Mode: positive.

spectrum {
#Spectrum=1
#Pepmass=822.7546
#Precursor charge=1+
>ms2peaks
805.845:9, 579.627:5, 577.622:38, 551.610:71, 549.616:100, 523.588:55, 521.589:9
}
Tentative composition C51H100NO6+. This scan alone may not settle the call. Observed at 70.7 min.

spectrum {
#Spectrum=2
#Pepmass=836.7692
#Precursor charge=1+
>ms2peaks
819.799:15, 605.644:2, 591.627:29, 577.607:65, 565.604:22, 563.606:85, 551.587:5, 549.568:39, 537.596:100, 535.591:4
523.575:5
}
Composition C52H102NO6+; not identified further. This scan alone may not settle the call. Observed at 70.7 min.

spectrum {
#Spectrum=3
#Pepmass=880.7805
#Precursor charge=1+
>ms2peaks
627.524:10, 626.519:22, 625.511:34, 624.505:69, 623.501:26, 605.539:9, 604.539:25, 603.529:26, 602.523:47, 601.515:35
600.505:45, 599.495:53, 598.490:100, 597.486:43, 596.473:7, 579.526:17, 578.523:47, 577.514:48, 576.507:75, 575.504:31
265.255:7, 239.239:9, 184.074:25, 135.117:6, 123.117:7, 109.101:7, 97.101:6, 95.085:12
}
Small ions: 135.117 C10H15+, 123.117 C9H15+, 109.101 C8H13+, 97.101 C7H13+, 95.085 C7H11+. Observed at 70.7 min.

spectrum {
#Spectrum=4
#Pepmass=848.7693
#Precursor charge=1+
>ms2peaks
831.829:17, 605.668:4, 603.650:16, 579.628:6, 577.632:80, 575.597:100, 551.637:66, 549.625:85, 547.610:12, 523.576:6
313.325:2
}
Tentative composition C53H102NO6+. This scan alone may not settle the call. Observed at 70.8 min.

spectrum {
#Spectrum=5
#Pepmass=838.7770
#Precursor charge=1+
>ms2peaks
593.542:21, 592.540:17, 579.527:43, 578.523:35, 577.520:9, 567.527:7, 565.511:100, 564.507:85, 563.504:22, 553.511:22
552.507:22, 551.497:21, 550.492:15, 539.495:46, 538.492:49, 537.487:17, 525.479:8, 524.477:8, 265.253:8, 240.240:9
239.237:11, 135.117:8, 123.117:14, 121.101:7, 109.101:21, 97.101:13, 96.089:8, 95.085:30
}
Tentative composition C52H102NO6+. The selected precursor is its M+2 isotope peak. Observed at 70.8 min.

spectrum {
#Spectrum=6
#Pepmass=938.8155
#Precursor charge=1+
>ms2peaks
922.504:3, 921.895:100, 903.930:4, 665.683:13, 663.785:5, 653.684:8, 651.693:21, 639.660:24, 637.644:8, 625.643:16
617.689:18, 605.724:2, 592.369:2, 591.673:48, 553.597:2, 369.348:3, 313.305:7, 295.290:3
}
Tentative composition C60H108NO6+. This scan alone may not settle the call. Observed at 70.8 min.

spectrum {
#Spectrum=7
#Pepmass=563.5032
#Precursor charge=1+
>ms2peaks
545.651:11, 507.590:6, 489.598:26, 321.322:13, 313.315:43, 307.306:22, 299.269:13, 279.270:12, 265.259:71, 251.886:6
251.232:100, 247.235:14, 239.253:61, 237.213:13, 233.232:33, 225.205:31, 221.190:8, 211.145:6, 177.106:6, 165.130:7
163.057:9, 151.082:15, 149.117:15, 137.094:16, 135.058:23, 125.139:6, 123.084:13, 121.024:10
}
Composition C36H67O4+; not identified further. This scan alone may not settle the call. Observed at 70.9 min.

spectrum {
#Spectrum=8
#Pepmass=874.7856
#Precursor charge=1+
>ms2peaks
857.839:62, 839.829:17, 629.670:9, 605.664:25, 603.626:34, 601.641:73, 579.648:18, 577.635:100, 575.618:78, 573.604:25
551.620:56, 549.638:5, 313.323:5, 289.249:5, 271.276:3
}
Tentative composition C55H104NO6+. Observed at 70.9 min.

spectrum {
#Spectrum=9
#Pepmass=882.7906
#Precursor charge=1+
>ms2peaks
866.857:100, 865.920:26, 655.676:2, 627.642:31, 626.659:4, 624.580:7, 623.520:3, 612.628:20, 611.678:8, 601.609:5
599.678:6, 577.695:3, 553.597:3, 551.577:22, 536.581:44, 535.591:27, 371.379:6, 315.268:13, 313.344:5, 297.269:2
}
Tentative composition C57H104NO5+. Observed at 71.0 min.

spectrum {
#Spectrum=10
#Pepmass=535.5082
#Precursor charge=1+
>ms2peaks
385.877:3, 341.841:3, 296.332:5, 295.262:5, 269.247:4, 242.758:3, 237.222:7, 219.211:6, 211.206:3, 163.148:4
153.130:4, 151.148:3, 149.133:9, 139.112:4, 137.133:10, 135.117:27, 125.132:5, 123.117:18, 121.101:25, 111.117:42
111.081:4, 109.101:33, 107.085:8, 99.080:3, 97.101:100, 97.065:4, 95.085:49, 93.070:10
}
Tentative composition C35H67O3+. Estimated probability 0.58. Observed at 71.0 min.
Annotated peaks: 93.070 = C7H9+; 95.085 = C7H11+; 97.065 = C6H9O+; 97.101 = C7H13+; 107.085 = C8H11+; 109.101 = C8H13+; 111.081 = C7H11O+; 111.117 = C8H15+; 121.101 = C9H13+; 123.117 = C9H15+; 125.132 = C9H17+; 135.117 = C10H15+; 137.133 = C10H17+; 139.112 = C9H15O+; 149.133 = C11H17+; 219.211 = C16H27+; 237.222 = C16H29O+

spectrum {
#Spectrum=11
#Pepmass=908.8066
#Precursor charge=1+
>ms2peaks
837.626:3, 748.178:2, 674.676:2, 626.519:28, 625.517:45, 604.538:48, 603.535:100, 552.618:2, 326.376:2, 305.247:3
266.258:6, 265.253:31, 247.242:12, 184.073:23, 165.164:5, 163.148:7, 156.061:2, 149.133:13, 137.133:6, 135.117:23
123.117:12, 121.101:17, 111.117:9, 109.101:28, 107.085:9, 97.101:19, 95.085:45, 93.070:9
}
Tentative composition C59H106NO5+. Another ion of the same compound would help confirm this. Estimated probability 0.62. Observed at 71.1 min.
Annotated peaks: 93.070 = C7H9+; 95.085 = C7H11+; 97.101 = C7H13+; 107.085 = C8H11+; 109.101 = C8H13+; 111.117 = C8H15+; 121.101 = C9H13+; 123.117 = C9H15+; 135.117 = C10H15+; 137.133 = C10H17+; 149.133 = C11H17+; 163.148 = C12H19+; 165.164 = C12H21+; 184.073 = C9H12O4+•; 247.242 = C18H31+; 265.253 = C18H33O+; 603.535 = C39H71O4+

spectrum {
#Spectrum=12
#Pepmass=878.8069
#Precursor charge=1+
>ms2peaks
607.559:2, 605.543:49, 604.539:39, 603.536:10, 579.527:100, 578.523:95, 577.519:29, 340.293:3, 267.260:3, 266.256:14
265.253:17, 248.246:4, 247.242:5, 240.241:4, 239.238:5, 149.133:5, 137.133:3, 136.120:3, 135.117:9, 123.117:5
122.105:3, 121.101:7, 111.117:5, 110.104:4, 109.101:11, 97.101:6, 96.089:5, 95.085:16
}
Small ions: 135.117 C10H15+, 123.117 C9H15+, 121.101 C9H13+, 109.101 C8H13+, 97.101 C7H13+, 95.085 C7H11+. Observed at 71.2 min.

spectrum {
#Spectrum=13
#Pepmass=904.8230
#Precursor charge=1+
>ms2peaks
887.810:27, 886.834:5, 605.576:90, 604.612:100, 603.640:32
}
Composition C57H108NO6+; not identified further. The selected precursor is its M+2 isotope peak. Observed at 71.2 min.

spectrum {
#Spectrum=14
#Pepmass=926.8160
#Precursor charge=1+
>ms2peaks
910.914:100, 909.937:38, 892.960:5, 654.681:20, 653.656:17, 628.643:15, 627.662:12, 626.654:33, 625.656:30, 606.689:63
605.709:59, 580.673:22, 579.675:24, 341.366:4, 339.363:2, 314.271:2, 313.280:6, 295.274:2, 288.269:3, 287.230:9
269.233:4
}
Tentative composition C59H108NO6+. Observed at 71.2 min.

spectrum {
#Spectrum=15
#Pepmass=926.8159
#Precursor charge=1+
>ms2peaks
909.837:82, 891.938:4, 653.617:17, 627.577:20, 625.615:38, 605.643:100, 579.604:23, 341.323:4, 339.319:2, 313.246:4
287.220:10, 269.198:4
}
Tentative composition C59H108NO6+. Observed at 71.3 min.

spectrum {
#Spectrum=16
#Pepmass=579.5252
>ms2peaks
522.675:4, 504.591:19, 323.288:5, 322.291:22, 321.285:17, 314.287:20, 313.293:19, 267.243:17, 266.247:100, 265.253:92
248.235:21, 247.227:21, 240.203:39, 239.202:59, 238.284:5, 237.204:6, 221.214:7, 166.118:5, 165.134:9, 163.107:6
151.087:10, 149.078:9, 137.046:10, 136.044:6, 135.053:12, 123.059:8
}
Small ions: 151.087 C8H11N2O+, 137.046 C5H5N4O+. Observed at 71.3 min.

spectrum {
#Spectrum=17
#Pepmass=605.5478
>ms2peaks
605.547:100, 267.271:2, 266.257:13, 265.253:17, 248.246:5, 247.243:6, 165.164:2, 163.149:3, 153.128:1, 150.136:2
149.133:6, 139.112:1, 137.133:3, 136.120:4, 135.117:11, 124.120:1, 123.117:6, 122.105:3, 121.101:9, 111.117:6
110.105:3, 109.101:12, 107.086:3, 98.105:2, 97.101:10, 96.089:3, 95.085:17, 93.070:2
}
Small ions: 165.164 C12H21+, 163.149 C12H19+, 153.128 C10H17O+, 149.133 C11H17+, 139.112 C9H15O+, 137.133 C10H17+, 135.117 C10H15+, 123.117 C9H15+, 121.101 C9H13+, 111.117 C8H15+, 109.101 C8H13+, 107.086 C8H11+, 97.101 C7H13+, 95.085 C7H11+, 93.070 C7H9+. Observed at 71.3 min.

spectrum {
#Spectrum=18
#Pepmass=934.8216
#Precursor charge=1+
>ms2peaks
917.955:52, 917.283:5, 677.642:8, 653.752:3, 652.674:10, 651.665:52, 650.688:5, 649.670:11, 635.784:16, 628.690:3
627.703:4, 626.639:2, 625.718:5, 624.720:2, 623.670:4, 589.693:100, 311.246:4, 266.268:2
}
Tentative composition C61H108NO5+. This scan alone may not settle the call. Observed at 71.5 min.

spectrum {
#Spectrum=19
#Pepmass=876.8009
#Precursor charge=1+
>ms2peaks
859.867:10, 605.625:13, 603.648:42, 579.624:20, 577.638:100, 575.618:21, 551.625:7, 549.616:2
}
Composition C55H106NO6+; not identified further. This scan alone may not settle the call. Observed at 71.5 min.

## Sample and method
Sample origin: Homo sapiens
Mass spectrometer: LTQ Orbitrap Velos
Method: lipidomics, positive mode
Treatment: mock infection
Material: Calu-3 2B4 cells
Time: 7 hours
Project: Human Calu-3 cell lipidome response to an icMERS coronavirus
